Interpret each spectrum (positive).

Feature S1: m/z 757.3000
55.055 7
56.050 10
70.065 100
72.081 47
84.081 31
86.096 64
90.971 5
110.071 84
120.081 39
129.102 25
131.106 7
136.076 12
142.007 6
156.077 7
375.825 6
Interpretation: Low-mass fragments fit 110.071 C5H8N3+, 86.096 C5H12N+, 70.065 C4H8N+. Commonly read as 110.071 (histidine immonium), 86.096 (leucine or isoleucine immonium), 70.065 (proline immonium), though other structures fit. Tentative formulas, best first: C29H49N4O19+ (score 0.08, explains 90%). It comes off at 4.7 min.

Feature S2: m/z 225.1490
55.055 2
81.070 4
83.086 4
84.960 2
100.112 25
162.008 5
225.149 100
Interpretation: Low-mass fragments fit 100.112 C6H14N+, 83.086 C6H11+, 81.070 C6H9+. It comes off at 4.8 min.

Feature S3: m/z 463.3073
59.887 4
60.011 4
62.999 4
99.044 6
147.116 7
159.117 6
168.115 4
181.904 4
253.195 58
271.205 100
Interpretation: Ion C27H43O6+, likely [M+H]+ of C27H42O6; structure open. Confidence 0.83. It comes off at 5.2 min.

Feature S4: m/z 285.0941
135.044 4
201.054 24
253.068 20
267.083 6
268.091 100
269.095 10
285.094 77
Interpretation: Precursor loses CH4O to 253.068. Tentative formulas, best first: C11H18NaO7+ (score 0.50, explains 66%); C17H17O2S+ (score 0.31, explains 69%). Top candidate: [M+Na]+ of C11H18O7. It comes off at 5.3 min.

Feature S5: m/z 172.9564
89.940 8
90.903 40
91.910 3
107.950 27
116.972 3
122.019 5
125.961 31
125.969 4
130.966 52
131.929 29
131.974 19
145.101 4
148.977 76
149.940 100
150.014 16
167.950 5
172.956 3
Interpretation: Likely inorganic or metal-containing ion. Confidence 0.80. It comes off at 5.4 min.

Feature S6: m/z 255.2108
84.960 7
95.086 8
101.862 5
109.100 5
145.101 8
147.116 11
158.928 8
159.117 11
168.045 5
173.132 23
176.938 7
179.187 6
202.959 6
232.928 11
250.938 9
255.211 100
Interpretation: Ion formula probably C19H27+. A better scan would help confirm this. It comes off at 5.4 min.

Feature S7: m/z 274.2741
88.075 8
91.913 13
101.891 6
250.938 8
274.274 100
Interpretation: The ion is C16H36NO2+. It comes off at 5.5 min.

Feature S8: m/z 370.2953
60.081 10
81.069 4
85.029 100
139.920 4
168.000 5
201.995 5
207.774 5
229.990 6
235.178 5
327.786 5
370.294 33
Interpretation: Ion C21H40NO4+, likely [M]+ of C21H40NO4; structure open. Class: Fatty Acyls. Confidence 0.85. It comes off at 5.7 min.

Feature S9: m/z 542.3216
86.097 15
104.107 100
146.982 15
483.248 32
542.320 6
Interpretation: Precursor loses C3H9N to 483.248. Ion C26H50NNaO7P+, likely [M+Na]+ of C26H50NO7P; structure open. Class: Glycerophospholipids. Confidence 0.96. It comes off at 6.0 min.

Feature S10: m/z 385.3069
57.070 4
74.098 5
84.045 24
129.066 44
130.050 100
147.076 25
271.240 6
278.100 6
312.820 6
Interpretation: Likely Gln-C16:0, CCCCCCCCCCCCCCCC(=O)NC(CCC(N)=O)C(=O)O or a close isomer (C21H40N2O4, [M+H]+). Confidence 0.87. It comes off at 6.7 min.
Candidates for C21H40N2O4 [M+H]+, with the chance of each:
Gln-C16:0, CCCCCCCCCCCCCCCC(=O)NC(CCC(N)=O)C(=O)O (87%)
something else (13%)

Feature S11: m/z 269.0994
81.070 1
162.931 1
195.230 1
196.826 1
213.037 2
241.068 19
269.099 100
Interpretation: Precursor loses C2H4 to 241.068, C4H8 to 213.037. [M+H]+ of C17H16OS; a weak lead is 2,4-Diethyl-thioxanthen-9-one, CCc1cc(CC)c2sc3ccccc3c(=O)c2c1 or something close to it. Confidence 0.59. It comes off at 7.4 min.
Candidates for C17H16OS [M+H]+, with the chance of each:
2,4-Diethyl-thioxanthen-9-one, CCc1cc(CC)c2sc3ccccc3c(=O)c2c1 (50%)
something else (50%)

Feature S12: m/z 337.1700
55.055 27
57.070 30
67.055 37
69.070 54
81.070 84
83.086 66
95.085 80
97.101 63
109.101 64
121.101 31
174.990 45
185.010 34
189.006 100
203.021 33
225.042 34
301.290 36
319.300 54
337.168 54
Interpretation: Low-mass fragments fit 95.085 C7H11+, 83.086 C6H11+, 81.070 C6H9+. It comes off at 7.9 min.

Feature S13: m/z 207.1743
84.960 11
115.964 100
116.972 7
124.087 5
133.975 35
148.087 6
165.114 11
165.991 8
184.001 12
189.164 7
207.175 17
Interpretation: Ion formula probably C14H23O+. This ion alone may not settle the call. Much of the strong signal is not assigned to this ion. It comes off at 8.1 min.

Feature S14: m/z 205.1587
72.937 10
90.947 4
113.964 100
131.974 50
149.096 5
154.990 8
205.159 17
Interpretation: The ion is C14H21O+. Much of the strong signal is not assigned to this ion. It comes off at 8.2 min.

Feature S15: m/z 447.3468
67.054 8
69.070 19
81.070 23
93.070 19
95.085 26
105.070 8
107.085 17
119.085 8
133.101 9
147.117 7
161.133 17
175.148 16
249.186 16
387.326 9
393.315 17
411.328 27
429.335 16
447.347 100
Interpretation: Precursor loses H2O to 429.335, 3 H2O to 393.315, C2H4O2 to 387.326. The ion is C28H47O4+. Confidence 0.97. It comes off at 8.2 min.

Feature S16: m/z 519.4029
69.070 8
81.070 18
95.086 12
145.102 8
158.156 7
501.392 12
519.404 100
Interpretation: Precursor loses H2O to 501.392. Ion formula probably C30H56NaO5+. This ion alone may not settle the call. Confidence 0.66. It comes off at 8.4 min.

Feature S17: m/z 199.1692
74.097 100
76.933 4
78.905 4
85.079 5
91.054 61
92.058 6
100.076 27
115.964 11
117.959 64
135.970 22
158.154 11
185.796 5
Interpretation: Ion C12H23O2+, likely [M+H]+ of C12H22O2; structure open. Much of the strong signal is not assigned to this ion. It comes off at 8.4 min.

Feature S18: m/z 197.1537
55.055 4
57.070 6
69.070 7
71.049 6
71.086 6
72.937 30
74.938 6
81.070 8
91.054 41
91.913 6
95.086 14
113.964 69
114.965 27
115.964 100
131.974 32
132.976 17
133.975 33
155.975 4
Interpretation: Ion formula probably C12H21O2+. Much of the strong signal is not assigned to this ion. It comes off at 8.5 min.

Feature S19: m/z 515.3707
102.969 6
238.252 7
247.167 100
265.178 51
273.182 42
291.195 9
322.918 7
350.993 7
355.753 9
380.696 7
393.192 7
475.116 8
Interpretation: Tentative formulas, best first: C30H52NaO5+ (score 0.10, explains 56%). It comes off at 8.7 min.

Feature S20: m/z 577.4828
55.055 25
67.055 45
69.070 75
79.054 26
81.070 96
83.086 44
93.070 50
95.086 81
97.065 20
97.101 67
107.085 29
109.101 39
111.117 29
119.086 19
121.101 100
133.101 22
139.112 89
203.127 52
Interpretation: Tentatively the lipid FA 36:3;O4 (C36H66O6, [M+H-H2O]+). Confidence 0.66. It comes off at 8.9 min.

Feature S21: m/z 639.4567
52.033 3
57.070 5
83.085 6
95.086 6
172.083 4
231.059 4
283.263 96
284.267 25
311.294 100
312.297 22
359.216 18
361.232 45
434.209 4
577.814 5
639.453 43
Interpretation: Low-mass fragments fit 95.086 C7H11+, 83.085 C6H11+, 57.070 C4H9+. It comes off at 8.9 min.

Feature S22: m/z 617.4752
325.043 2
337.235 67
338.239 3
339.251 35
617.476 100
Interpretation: Ion formula probably C36H66NaO6+. Confidence 0.68. It comes off at 8.9 min.

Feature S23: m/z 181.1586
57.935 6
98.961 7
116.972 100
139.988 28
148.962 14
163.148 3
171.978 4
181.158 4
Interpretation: The ion is C12H21O+. Much of the strong signal is not assigned to this ion. It comes off at 8.9 min.

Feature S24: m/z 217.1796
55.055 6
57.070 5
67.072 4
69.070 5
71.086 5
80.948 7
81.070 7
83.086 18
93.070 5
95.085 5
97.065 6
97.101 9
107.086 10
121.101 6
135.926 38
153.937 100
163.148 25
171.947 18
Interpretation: Precursor loses 3 H2O to 163.148. Ion C12H25O3+, likely [M+H]+ of C12H24O3; structure open. Much of the strong signal is not assigned to this ion. It comes off at 9.0 min.

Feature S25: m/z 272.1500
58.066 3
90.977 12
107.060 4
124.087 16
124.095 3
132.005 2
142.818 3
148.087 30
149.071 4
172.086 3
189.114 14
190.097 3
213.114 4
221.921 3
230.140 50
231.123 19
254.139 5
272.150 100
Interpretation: Precursor loses C2H2O to 230.140. Ion formula probably C14H18N5O+. This ion alone may not settle the call. Confidence 0.79. It comes off at 11.8 min.

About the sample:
Organism: Homo sapiens
Acquired on: Q Exactive
Study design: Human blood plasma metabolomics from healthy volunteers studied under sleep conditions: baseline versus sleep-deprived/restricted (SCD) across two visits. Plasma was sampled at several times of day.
Clinical group: healthy baseline
Sampling clock time: 8:05
Method: C18 positive mode Q Exactive
Material: blood plasma
Time: Visit1
Extract: methanol-water (4:1)
Dataset: ONR Primary - Human-Plasma
MassIVE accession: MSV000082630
